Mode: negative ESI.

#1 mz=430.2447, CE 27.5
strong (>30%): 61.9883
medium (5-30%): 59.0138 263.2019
Ranked ion formulas (unconfirmed): C21H36NO8- (70% of fragment height). Under C21H36NO8-: fragment formulas: 263.2019 C17H27O2-, 59.0138 C2H3O2-.

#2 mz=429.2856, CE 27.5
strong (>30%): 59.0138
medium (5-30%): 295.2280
C23H41O7-; most likely C23H42O7 as [M-H]-. No structure assigned. Class: Fatty Acyls. (p = 0.73).
Annotated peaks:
  59.0138: C2H3O2-
  295.2280: C18H31O3- (loss of C5H10O4)

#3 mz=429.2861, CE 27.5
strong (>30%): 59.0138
Ion formula probably C23H41O7-. (p = 0.83).
Annotated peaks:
  59.0138: C2H3O2-

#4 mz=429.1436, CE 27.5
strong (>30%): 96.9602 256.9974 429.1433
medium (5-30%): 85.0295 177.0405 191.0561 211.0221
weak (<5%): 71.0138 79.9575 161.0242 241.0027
C16H29O11S-; most likely C16H30O11S as [M-H]-. No structure assigned. (p = 0.73).
Annotated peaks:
  71.0138: C3H3O2-
  85.0295: C4H5O2-
  96.9602: HO4S-
  161.0242: C9H5O3-
  177.0405: C6H9O6-
  191.0561: C7H11O6-
  211.0221: C13H7OS-
  241.0027: C6H9O8S- (loss of C10H20O3)
  256.9974: C6H9O9S- (loss of C10H20O2)
  429.1433: precursor

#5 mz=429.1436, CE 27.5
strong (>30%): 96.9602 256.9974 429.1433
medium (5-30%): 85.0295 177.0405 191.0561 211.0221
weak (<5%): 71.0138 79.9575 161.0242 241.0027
C16H29O11S-; most likely C16H30O11S as [M-H]-. No structure assigned. (p = 0.73).
Annotated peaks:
  71.0138: C3H3O2-
  85.0295: C4H5O2-
  96.9602: HO4S-
  161.0242: C9H5O3-
  177.0405: C6H9O6-
  191.0561: C7H11O6-
  211.0221: C13H7OS-
  241.0027: C6H9O8S- (loss of C10H20O3)
  256.9974: C6H9O9S- (loss of C10H20O2)
  429.1433: precursor

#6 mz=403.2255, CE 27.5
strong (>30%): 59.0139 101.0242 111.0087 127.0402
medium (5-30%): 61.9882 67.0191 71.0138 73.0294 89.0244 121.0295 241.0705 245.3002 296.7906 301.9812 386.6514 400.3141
Ranked ion formulas (unconfirmed): C20H36O6P- (65% of fragment height). Under C20H36O6P-: main product ions: 127.0402 C6H7O3-, 121.0295 C7H5O2-, 111.0087 C5H3O3-, 101.0242 C4H5O3-, 89.0244 C3H5O3-, 73.0294 C3H5O2-, 71.0138 C3H3O2-, 67.0191 C4H3O-, 59.0139 C2H3O2-.

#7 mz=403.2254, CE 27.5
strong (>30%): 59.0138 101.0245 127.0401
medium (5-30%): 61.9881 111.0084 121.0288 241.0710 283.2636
Low-mass fragments fit 127.0401 C6H7O3-, 101.0245 C4H5O3-, 59.0138 C2H3O2-.

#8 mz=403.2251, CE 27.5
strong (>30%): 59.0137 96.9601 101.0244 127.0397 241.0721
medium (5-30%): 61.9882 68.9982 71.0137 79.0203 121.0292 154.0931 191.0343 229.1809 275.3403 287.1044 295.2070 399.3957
Low-mass fragments fit 101.0244 C4H5O3-, 71.0137 C3H3O2-, 59.0137 C2H3O2-.

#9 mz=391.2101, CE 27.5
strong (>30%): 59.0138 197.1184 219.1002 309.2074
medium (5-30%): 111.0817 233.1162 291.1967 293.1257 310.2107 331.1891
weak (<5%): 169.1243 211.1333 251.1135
Mass differences fit C2H4O2 to 331.1891. Low-mass fragments fit 111.0817 C7H11O-, 59.0138 C2H3O2-.

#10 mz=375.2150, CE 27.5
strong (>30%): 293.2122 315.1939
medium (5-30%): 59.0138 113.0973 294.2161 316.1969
Mass differences fit C2H4O2 to 315.1939. Low-mass fragments fit 113.0973 C7H13O-, 59.0138 C2H3O2-.

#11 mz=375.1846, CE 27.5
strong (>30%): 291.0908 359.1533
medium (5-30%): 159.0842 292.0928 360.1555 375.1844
Ranked ion formulas (unconfirmed): C20H28N2O3P- (57% of fragment height); C21H28ClN2O2- (57% of fragment height). The first would be C20H29N2O3P as [M-H]-. Under C20H28N2O3P-: fragment formulas: 359.1533 C19H24N2O3P-, 291.0908 C14H16N2O3P-.

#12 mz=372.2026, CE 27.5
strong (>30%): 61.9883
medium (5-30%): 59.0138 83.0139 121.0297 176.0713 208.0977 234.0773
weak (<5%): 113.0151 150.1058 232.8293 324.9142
Ranked ion formulas (unconfirmed): C18H30NO7- (57% of fragment height). Under C18H30NO7-: fragment formulas: 208.0977 C11H14NO3-, 176.0713 C10H10NO2-, 121.0297 C7H5O2-, 83.0139 C4H3O2-, 59.0138 C2H3O2-.

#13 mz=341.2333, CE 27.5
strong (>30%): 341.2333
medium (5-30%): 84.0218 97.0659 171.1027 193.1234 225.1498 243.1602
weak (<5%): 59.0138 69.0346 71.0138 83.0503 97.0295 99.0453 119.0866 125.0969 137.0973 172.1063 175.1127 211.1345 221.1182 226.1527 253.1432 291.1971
Tentatively the lipid FA 18:2;O3 methyl ester (C19H34O5, [M-H]-). (p = 0.57).
Annotated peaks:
  59.0138: C2H3O2-
  69.0346: C4H5O-
  71.0138: C3H3O2-
  83.0503: C5H7O-
  97.0295: C5H5O2-
  97.0659: C6H9O-
  99.0453: C5H7O2-
  119.0866: C9H11-
  125.0969: C8H13O-
  137.0973: C9H13O-
  171.1027: C9H15O3- (loss of C10H18O2)
  175.1127: C12H15O- (loss of C7H18O4)
  193.1234: C12H17O2- (loss of C7H16O3)
  211.1345: C12H19O3- (loss of C7H14O2)
  225.1498: C13H21O3- (loss of C6H12O2)
  243.1602: C13H23O4- (loss of C6H10O)
  291.1971: C18H27O3- (loss of CH6O2)
  341.2333: precursor

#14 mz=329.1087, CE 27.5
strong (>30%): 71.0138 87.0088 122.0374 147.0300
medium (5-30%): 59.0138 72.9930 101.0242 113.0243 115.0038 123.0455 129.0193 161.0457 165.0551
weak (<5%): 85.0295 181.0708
Ion formula probably C11H21O11-. (p = 0.66).
Annotated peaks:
  59.0138: C2H3O2-
  71.0138: C3H3O2-
  72.9930: C2HO3-
  85.0295: C4H5O2-
  87.0088: C3H3O3-
  101.0242: C4H5O3-
  113.0243: C5H5O3-
  115.0038: C4H3O4-
  122.0374: C7H6O2-•
  123.0455: C7H7O2-
  129.0193: C5H5O4-
  147.0300: C5H7O5- (loss of C6H14O6)
  161.0457: C6H9O5- (loss of C5H12O6)

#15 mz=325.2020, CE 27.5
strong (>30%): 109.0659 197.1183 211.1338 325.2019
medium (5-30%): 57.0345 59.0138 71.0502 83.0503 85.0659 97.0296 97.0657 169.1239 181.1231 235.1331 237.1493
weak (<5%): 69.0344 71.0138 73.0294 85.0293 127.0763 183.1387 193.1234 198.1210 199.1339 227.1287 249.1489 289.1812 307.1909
Tentatively the lipid FA 18:3;O3 (C18H30O5, [M-H]-). (p = 0.67).
Annotated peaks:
  57.0345: C3H5O-
  59.0138: C2H3O2-
  69.0344: C4H5O-
  71.0138: C3H3O2-
  71.0502: C4H7O-
  73.0294: C3H5O2-
  83.0503: C5H7O-
  85.0293: C4H5O2-
  85.0659: C5H9O-
  97.0296: C5H5O2-
  97.0657: C6H9O-
  109.0659: C7H9O-
  127.0763: C7H11O2- (loss of C11H18O3)
  169.1239: C10H17O2- (loss of C8H12O3)
  181.1231: C11H17O2- (loss of C7H12O3)
  183.1387: C11H19O2- (loss of C7H10O3)
  193.1234: C12H17O2- (loss of C6H12O3)
  197.1183: C11H17O3- (loss of C7H12O2)
  199.1339: C11H19O3- (loss of C7H10O2)
  211.1338: C12H19O3- (loss of C6H10O2)
  227.1287: C12H19O4- (loss of C6H10O)
  237.1493: C14H21O3- (loss of C4H8O2)
  289.1812: C18H25O3- (loss of 2 H2O)
  325.2019: precursor

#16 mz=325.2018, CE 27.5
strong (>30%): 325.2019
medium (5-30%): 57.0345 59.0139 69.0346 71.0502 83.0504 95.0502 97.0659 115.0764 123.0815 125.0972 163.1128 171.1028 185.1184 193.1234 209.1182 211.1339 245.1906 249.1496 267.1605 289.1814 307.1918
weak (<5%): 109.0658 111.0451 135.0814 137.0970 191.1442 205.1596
Tentatively the lipid FA 18:3;O3 (C18H30O5, [M-H]-). (p = 0.55).
Annotated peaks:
  57.0345: C3H5O-
  59.0139: C2H3O2-
  69.0346: C4H5O-
  71.0502: C4H7O-
  83.0504: C5H7O-
  95.0502: C6H7O-
  97.0659: C6H9O-
  109.0658: C7H9O-
  111.0451: C6H7O2-
  115.0764: C6H11O2-
  123.0815: C8H11O-
  125.0972: C8H13O-
  135.0814: C9H11O- (loss of C9H18O4)
  137.0970: C9H13O- (loss of C9H16O4)
  163.1128: C11H15O- (loss of C7H14O4)
  171.1028: C9H15O3- (loss of C9H14O2)
  185.1184: C10H17O3- (loss of C8H12O2)
  191.1442: C13H19O- (loss of C5H10O4)
  193.1234: C12H17O2- (loss of C6H12O3)
  205.1596: C14H21O- (loss of C4H8O4)
  209.1182: C12H17O3- (loss of C6H12O2)
  211.1339: C12H19O3- (loss of C6H10O2)
  249.1496: C15H21O3- (loss of C3H8O2)
  267.1605: C15H23O4- (loss of C3H6O)
  289.1814: C18H25O3- (loss of 2 H2O)
  307.1918: C18H27O4- (loss of H2O)
  325.2019: precursor

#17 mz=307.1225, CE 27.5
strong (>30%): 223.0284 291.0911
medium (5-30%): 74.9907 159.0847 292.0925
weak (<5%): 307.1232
Ranked ion formulas (unconfirmed): C13H23O6S- (74% of fragment height). The first would be C13H24O6S as [M-H]-. Under C13H23O6S-: peaks explained: 291.0911 C12H19O6S-, 223.0284 C7H11O6S-, 159.0847 C8H15OS-, 74.9907 C2H3OS-.

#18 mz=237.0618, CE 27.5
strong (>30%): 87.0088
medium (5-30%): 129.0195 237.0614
Tentatively O=C(O)C(=O)CC(O)C(O)C(O)C(O)CO (C8H14O8, [M-H]-). (p = 0.52).
Annotated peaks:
  87.0088: C3H3O3- (loss of C5H10O5)
  129.0195: C5H5O4- (loss of C3H8O4)
  237.0614: precursor
Candidates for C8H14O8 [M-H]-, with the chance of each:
  O=C(O)C(=O)CC(O)C(O)C(O)C(O)CO (0.52)
  3-Deoxy-manno-oct-2-ulosonic acid, O=C(O)C1(O)CC(O)C(O)C(C(O)CO)O1 (0.26)
  other (0.22)

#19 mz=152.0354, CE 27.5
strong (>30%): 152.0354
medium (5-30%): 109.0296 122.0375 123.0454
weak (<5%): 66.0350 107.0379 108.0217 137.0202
The ion is C7H6NO3-.

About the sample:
Organism listed for the study: Gardenia jasminoides
Acquired on: Q Exactive
Project: Reference metabolome of Gardenia jasminoides, several tissues, redundant spectra removed
